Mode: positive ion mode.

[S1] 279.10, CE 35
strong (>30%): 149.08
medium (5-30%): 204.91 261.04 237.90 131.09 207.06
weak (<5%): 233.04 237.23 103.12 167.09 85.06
Tentative composition C13H15N2O5+. This spectrum alone may not be enough to confirm it. The spectrum may be mixed. It comes off at 519 s.

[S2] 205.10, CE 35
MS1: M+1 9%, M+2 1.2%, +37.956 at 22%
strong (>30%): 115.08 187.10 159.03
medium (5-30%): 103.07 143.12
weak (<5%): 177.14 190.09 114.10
Tentative composition C11H13N2O2+. This spectrum alone may not be enough to confirm it. It comes off at 335 s.

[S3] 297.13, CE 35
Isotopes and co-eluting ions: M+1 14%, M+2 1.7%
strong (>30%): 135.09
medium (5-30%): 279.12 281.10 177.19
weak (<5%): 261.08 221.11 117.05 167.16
Tentative composition C15H21O6+. This spectrum alone may not be enough to confirm it. It comes off at 416 s.

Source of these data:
Listed for the study as a whole: Physcomitrium patens, blank sample
Acquired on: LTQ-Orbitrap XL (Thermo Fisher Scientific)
Sample: tissue: gametophore; treatment: 15N treatment; organism: Physcomitrium patens; strain: Gransden
Dataset: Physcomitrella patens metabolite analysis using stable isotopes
